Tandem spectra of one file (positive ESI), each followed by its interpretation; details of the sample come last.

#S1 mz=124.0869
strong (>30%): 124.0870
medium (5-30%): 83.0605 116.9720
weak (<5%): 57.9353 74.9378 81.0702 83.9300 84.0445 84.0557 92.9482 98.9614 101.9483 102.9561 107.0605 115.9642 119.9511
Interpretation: Composition C6H10N3+; not identified further. RT 470 s.

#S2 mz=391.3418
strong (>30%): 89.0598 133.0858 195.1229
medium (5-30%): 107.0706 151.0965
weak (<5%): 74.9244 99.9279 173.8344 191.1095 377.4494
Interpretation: [M+H]+ of C22H46O5; probably 2-[2-[2-(2-tetradecoxyethoxy)ethoxy]ethoxy]ethanol, CCCCCCCCCCCCCCOCCOCCOCCOCCO or a near isomer. Likely class: Organooxygen compounds. RT 470 s.
Structure candidates for C22H46O5 [M+H]+, most likely first: 2-[2-[2-(2-tetradecoxyethoxy)ethoxy]ethoxy]ethanol, CCCCCCCCCCCCCCOCCOCCOCCOCCO 0.72; something else 0.28
Fragment ions: m/z 107.0706 C4H11O3+; m/z 151.0965 C6H15O4+; m/z 195.1229 C8H19O5+

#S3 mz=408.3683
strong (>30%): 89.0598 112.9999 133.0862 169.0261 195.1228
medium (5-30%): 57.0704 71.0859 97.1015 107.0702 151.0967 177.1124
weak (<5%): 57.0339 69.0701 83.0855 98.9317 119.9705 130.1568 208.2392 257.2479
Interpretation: Best ion formula, uncertain: C22H50NO5+. Likely class: Organooxygen compounds. RT 469 s.
Structure candidates for C22H46O5 [M+NH4]+, most likely first: 2-[2-[2-(2-tetradecoxyethoxy)ethoxy]ethoxy]ethanol, CCCCCCCCCCCCCCOCCOCCOCCOCCO 0.28; CCCCCCCCCCCCC(C)OCCOCCOCCOCCO (in silico) 0.03; something else 0.69
Fragment ions: m/z 57.0704 C4H9+; m/z 69.0701 C5H9+; m/z 71.0859 C5H11+; m/z 83.0855 C6H11+; m/z 97.1015 C7H13+; m/z 107.0702 C4H11O3+; m/z 151.0967 C6H15O4+; m/z 195.1228 C8H19O5+

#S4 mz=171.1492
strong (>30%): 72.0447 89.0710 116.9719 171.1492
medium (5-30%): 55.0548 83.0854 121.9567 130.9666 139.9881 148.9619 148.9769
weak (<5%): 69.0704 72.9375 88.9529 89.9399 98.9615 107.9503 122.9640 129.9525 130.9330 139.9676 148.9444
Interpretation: Likely formula C9H18N2O ([M+H]+, ion C9H19N2O+). RT 471 s.

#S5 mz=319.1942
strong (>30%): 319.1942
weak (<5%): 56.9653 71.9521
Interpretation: Probably not a sample metabolite as such: calcium adduct ion, CaC18H31O2+. This scan alone may not settle the call. RT 474 s.

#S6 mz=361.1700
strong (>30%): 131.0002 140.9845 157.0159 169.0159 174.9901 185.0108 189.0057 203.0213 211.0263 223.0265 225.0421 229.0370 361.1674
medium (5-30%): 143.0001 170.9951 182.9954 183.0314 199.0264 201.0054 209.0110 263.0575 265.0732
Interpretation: Probably not a sample metabolite as such: nickel adduct ion, NiC17H35O2S+. RT 468 s.

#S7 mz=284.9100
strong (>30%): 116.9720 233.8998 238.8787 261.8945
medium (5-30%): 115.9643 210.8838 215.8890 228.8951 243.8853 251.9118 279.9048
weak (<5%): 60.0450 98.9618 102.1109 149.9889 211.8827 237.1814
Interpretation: Reads as inorganic or metal-containing ion. RT 472 s.

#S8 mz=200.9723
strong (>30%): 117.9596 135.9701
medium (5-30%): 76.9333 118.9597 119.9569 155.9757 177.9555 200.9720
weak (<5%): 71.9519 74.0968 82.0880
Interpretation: Reads as inorganic or metal-containing ion. RT 466 s.

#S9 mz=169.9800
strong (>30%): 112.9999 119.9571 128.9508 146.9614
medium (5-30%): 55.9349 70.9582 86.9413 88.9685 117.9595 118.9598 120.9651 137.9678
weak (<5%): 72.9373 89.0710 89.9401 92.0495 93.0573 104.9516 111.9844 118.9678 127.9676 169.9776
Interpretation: Reads as inorganic or metal-containing ion. RT 466 s.

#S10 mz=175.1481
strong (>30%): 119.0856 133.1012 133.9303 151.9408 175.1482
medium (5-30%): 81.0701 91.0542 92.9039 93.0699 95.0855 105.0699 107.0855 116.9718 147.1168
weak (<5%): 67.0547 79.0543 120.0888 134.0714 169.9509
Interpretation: Composition C13H19+; not identified further. RT 473 s.
Fragment ions: m/z 79.0543 C6H7+; m/z 81.0701 C6H9+; m/z 91.0542 C7H7+; m/z 93.0699 C7H9+; m/z 95.0855 C7H11+; m/z 105.0699 C8H9+; m/z 107.0855 C8H11+; m/z 119.0856 C9H11+; m/z 133.1012 C10H13+; m/z 147.1168 C11H15+; m/z 175.1482 C13H19+ precursor

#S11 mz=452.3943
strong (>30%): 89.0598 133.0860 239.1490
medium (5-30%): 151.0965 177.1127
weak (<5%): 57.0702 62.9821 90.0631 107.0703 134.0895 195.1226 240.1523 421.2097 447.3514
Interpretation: [M+NH4]+ of C24H50O6; probably CCCCCCCCCCCCCCOCCOCCOCCOCCOCCO or a near isomer. Likely class: Organooxygen compounds. RT 469 s.
Structure candidates for C24H50O6 [M+NH4]+, most likely first: CCCCCCCCCCCCCCOCCOCCOCCOCCOCCO 0.75; something else 0.25
Fragment ions: m/z 151.0965 C6H15O4+; m/z 239.1490 C10H23O6+

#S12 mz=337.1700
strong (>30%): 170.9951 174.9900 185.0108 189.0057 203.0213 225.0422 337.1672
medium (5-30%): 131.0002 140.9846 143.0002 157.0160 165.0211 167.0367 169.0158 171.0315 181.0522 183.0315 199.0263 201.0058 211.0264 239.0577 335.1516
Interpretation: Probably not a sample metabolite as such: nickel adduct ion, NiC15H35O2S+. RT 474 s.

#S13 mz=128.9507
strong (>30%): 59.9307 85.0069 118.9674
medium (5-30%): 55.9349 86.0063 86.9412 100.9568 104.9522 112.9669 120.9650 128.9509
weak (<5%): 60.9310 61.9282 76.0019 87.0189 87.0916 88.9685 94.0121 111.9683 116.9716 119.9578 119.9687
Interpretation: Reads as inorganic or metal-containing ion. RT 476 s.

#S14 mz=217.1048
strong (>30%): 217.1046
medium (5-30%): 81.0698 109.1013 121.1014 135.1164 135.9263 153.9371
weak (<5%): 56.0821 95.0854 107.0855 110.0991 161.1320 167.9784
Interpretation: Reads as inorganic or metal-containing ion. This scan alone may not settle the call. RT 475 s.

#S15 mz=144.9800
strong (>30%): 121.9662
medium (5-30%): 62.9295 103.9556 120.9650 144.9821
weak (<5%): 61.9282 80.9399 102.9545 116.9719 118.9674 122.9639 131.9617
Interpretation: Reads as inorganic or metal-containing ion. RT 469 s.

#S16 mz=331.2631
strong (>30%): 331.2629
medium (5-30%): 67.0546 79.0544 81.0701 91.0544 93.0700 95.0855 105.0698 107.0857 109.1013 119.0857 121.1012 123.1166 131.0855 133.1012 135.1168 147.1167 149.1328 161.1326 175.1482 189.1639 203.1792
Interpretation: A weak lead: FA 22:4;O, C22H36O3, [M+H-H2O]+. RT 475 s.
Fragment ions: m/z 67.0546 C5H7+; m/z 79.0544 C6H7+; m/z 81.0701 C6H9+; m/z 91.0544 C7H7+; m/z 93.0700 C7H9+; m/z 95.0855 C7H11+; m/z 105.0698 C8H9+; m/z 107.0857 C8H11+; m/z 109.1013 C8H13+; m/z 119.0857 C9H11+; m/z 121.1012 C9H13+; m/z 123.1166 C9H15+; m/z 131.0855 C10H11+; m/z 133.1012 C10H13+; m/z 135.1168 C10H15+; m/z 147.1167 C11H15+; m/z 149.1328 C11H17+; m/z 161.1326 C12H17+; m/z 175.1482 C13H19+; m/z 189.1639 C14H21+; m/z 203.1792 C15H23+; m/z 331.2629 C22H35O2+ precursor

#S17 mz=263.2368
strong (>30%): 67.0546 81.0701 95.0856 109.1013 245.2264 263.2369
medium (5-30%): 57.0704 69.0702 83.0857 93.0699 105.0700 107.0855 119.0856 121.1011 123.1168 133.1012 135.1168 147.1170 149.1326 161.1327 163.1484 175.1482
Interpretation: Composition C18H31O+; not identified further. Likely class: Fatty Acyls. RT 472 s.
Fragment ions: m/z 57.0704 C4H9+; m/z 67.0546 C5H7+; m/z 69.0702 C5H9+; m/z 81.0701 C6H9+; m/z 83.0857 C6H11+; m/z 93.0699 C7H9+; m/z 95.0856 C7H11+; m/z 105.0700 C8H9+; m/z 107.0855 C8H11+; m/z 109.1013 C8H13+; m/z 119.0856 C9H11+; m/z 121.1011 C9H13+; m/z 123.1168 C9H15+; m/z 133.1012 C10H13+; m/z 135.1168 C10H15+; m/z 147.1170 C11H15+; m/z 149.1326 C11H17+; m/z 161.1327 C12H17+; m/z 163.1484 C12H19+; m/z 175.1482 C13H19+; m/z 245.2264 C18H29+; m/z 263.2369 C18H31O+ precursor

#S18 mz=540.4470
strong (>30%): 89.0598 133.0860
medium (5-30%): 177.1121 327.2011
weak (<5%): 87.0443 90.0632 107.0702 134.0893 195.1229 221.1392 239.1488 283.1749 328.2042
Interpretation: [M+NH4]+ of C28H58O8; a weak lead is CCCCCCCCCCCCCCOCCOCCOCCOCCOCCOCCOCCO or something close to it. Likely class: Organooxygen compounds. RT 465 s.
Structure candidates for C28H58O8 [M+NH4]+, most likely first: CCCCCCCCCCCCCCOCCOCCOCCOCCOCCOCCOCCO 0.61; something else 0.39
Fragment ions: m/z 327.2011 C14H31O8+

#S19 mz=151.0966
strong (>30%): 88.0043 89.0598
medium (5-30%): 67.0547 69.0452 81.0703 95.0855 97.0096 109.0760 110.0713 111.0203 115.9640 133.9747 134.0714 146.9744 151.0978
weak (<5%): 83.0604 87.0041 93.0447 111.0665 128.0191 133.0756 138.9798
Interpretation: Likely Triethylene glycol, OCCOCCOCCO (C6H14O4, [M+H]+). RT 470 s.

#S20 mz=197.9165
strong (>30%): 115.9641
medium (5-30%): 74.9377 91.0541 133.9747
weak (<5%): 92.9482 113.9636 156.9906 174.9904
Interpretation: Reads as inorganic or metal-containing ion. RT 476 s.

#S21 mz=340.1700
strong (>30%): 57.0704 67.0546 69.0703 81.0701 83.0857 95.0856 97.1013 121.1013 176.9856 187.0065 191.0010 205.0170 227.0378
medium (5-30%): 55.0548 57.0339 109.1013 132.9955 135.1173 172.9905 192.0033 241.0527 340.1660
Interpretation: Low-mass fragments fit 135.1173 C10H15+, 121.1013 C9H13+, 109.1013 C8H13+, 97.1013 C7H13+, 95.0856 C7H11+, 83.0857 C6H11+, 81.0701 C6H9+, 69.0703 C5H9+, 67.0546 C5H7+, 57.0704 C4H9+, 57.0339 C3H5O+, 55.0548 C4H7+. Formula: undetermined. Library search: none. RT 474 s.

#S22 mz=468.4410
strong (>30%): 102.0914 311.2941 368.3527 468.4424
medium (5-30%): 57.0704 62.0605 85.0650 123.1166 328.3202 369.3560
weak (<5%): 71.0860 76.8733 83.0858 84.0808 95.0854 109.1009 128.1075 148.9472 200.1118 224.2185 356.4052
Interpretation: [M+H]+ of C29H57NO3; probably CCCCCCCCCCCCCCCCCC(=O)OCCN1C(C)(C)CC(O)CC1(C)C or a near isomer. Likely class: Fatty Acyls. RT 469 s.
Structure candidates for C29H57NO3 [M+H]+, most likely first: CCCCCCCCCCCCCCCCCC(=O)OCCN1C(C)(C)CC(O)CC1(C)C 0.71; something else 0.29
Fragment ions: m/z 57.0704 C4H9+; m/z 62.0605 C2H8NO+; m/z 85.0650 C5H9O+; m/z 95.0854 C7H11+; m/z 102.0914 C5H12NO+; m/z 123.1166 C9H15+; m/z 311.2941 C20H39O2+; m/z 328.3202 C20H42NO2+; m/z 368.3527 C23H46NO2+; m/z 468.4424 C29H58NO3+ precursor

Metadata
Sample origin: Mus musculus
Acquired on: Q Exactive
Preparation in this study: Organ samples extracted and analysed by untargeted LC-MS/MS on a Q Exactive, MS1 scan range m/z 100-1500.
Sex: female
Material: lung
Project: ABX 3D Mouse Plates 22-28
Repository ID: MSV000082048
